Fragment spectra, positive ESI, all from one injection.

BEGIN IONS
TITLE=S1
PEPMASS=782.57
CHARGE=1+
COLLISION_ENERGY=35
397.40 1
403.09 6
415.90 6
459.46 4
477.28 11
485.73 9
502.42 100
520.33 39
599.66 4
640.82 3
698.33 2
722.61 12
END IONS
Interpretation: Likely the lipid PC 36:4 (C44H80NO8P, [M+H]+). A better scan would help confirm this. Observed at 46.6 min.

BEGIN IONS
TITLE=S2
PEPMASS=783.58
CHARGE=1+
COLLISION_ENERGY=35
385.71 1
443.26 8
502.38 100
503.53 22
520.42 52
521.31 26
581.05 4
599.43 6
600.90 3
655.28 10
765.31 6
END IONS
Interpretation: Tentative composition C44H81NO8P+. What was isolated is the M+1 isotope of that ion. Observed at 46.6 min.

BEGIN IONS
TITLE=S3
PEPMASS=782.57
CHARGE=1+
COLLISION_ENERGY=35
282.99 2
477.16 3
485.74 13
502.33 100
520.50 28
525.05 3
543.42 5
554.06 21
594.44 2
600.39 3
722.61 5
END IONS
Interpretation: Tentatively the lipid PC 36:4 (C44H80NO8P, [M+H]+). Observed at 46.6 min.

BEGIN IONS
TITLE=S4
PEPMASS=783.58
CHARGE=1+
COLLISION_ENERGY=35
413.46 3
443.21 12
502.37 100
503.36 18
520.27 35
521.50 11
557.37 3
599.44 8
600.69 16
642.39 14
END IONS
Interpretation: Likely the lipid PC 36:4 (C44H80NO8P, [M+H]+). What was isolated is the M+1 isotope of that ion. Observed at 46.6 min.

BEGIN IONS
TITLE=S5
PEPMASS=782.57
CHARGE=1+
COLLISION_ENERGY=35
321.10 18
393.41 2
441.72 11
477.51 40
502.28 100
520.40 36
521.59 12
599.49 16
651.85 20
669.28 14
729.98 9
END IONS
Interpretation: Tentative composition C44H81NO8P+. A better scan would help confirm this. Observed at 46.6 min.

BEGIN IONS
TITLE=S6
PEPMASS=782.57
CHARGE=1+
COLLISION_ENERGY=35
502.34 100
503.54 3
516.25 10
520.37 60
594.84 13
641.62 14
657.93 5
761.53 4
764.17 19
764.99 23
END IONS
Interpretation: Tentative composition C44H81NO8P+. A better scan would help confirm this. Observed at 46.6 min.

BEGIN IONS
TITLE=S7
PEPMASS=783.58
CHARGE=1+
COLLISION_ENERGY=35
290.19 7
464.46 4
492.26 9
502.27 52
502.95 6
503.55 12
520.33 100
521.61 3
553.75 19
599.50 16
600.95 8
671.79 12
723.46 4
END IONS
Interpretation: Tentative composition C44H81NO8P+. What was isolated is the M+1 isotope of that ion. Observed at 46.6 min.

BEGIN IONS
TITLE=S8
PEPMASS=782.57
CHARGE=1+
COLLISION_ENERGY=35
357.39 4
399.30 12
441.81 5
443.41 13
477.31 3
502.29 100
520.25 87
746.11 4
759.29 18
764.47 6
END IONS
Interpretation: Tentative composition C44H81NO8P+. A better scan would help confirm this. Observed at 46.7 min.

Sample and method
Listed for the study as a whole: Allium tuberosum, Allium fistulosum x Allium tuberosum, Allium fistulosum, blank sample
MS platform: LTQ-FT (Thermo Fisher Scientific)
Run details: tissue: leaf; organism: Allium tuberosum; cultivar: Kinumidori
Data set: Comaparaive metabolite analysis of three Allium species
